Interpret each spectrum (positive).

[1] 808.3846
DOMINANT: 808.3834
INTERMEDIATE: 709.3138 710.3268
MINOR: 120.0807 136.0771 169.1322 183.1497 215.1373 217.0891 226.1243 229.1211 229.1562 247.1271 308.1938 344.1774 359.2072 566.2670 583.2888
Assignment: Ion C38H55N7NaO11+, likely [M+Na]+ of C38H55N7O11; structure open. Another ion of the same compound would help confirm this. Elutes at 6.0 min.
Peak formulas, by exact mass: 120.0807 C8H10N+; 169.1322 C9H17N2O+; 215.1373 C10H19N2O3+; 217.0891 C5H14N4NaO4+; 229.1211 C15H17O2+; 308.1938 C14H27N3NaO3+; 808.3834 C38H55N7NaO11+ (precursor)

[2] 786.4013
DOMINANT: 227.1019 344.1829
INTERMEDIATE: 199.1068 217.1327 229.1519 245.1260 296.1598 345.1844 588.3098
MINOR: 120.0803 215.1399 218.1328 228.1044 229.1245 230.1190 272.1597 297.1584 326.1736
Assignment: Ion C38H56N7O11+, likely [M+H]+ of C38H55N7O11; structure open. Elutes at 6.0 min.
Peak formulas, by exact mass: 120.0803 C8H10N+; 199.1068 C9H15N2O3+; 217.1327 C13H17N2O+; 227.1019 C10H15N2O4+; 245.1260 C12H15N5O+•; 297.1584 C18H21N2O2+; 326.1736 C20H24NO3+

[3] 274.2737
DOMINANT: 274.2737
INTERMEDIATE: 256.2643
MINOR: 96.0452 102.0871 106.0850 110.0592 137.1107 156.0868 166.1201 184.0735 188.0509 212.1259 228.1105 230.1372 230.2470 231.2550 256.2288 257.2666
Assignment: Ion formula probably C16H36NO2+. Elutes at 6.1 min.

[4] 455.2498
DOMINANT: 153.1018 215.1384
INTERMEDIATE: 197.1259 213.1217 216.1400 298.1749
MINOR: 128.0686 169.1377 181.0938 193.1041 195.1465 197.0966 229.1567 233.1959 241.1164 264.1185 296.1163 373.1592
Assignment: Ion formula probably C21H35N4O7+. Elutes at 6.2 min.
Peak formulas, by exact mass: 153.1018 C8H13N2O+; 213.1217 C10H17N2O3+; 215.1384 C10H19N2O3+; 229.1567 C16H21O+; 233.1959 C10H25N4O2+; 241.1164 C11H17N2O4+; 264.1185 C9H18N3O6+; 298.1749 C14H24N3O4+

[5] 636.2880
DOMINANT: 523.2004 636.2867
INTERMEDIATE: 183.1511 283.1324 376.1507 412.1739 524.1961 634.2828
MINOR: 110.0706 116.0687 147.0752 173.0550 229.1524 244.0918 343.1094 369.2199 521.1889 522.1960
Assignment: By mass alone: 173.0550 C6H9N2O4+, 147.0752 C5H11N2O3+, 110.0706 C5H8N3+. Elutes at 6.2 min.

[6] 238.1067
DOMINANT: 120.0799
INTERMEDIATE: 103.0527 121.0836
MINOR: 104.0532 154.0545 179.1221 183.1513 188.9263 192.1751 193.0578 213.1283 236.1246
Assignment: [M+H]+ of C12H15NO4; best candidate, uncertain: N-lactoyl-phenylalanine, CC(O)C(=O)NC(Cc1ccccc1)C(=O)O. Likely class: Carboxylic acids and derivatives. This scan alone may not settle the call. Elutes at 6.2 min.
Structure candidates for C12H15NO4 [M+H]+, most likely first: N-lactoyl-phenylalanine, CC(O)C(=O)NC(Cc1ccccc1)C(=O)O, p=0.51; something else, p=0.49
Peak formulas, by exact mass: 120.0799 C8H10N+

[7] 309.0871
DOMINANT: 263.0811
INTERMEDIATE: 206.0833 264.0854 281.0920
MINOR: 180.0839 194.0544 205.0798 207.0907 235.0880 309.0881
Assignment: [M+H]+ of C17H12N2O4; best candidate, uncertain: Flazin, O=C(O)c1cc2c([nH]c3ccccc32)c(-c2ccc(CO)o2)n1. This scan alone may not settle the call. Elutes at 6.3 min.
Structure candidates for C17H12N2O4 [M+H]+, most likely first: Flazin, O=C(O)c1cc2c([nH]c3ccccc32)c(-c2ccc(CO)o2)n1, p=0.54; O=C1c2ncccc2-c2[nH]c(=O)c3cc(CO)c(CO)cc3c21, p=0.06; something else, p=0.40
Peak formulas, by exact mass: 206.0833 C14H10N2+•; 207.0907 C14H11N2+; 263.0811 C16H11N2O2+ (loss of CH2O2); 281.0920 C16H13N2O3+ (loss of CO); 309.0881 C17H13N2O4+ (precursor)

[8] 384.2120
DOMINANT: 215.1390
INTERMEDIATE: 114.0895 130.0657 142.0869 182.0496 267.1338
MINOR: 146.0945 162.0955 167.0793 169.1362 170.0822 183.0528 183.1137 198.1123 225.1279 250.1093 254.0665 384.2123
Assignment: Ion formula probably C18H30N3O6+. Elutes at 6.4 min.
Peak formulas, by exact mass: 198.1123 C10H16NO3+; 215.1390 C10H19N2O3+; 267.1338 C13H19N2O4+; 384.2123 C18H30N3O6+ (precursor)

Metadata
Organism or sample type: Cutibacterium acnes
MS platform: maXis
Study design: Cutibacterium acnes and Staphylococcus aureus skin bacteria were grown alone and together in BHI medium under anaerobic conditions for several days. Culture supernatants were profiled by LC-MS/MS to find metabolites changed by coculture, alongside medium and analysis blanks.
Strain: KPA171202
Extract: methanol-water (4:1)
Material: culture supernatant
Treatment: monoculture
Medium: BHI broth, anaerobic
Time: day 8
Dataset: C.acnes and S.aureus BHI coculture
Accession: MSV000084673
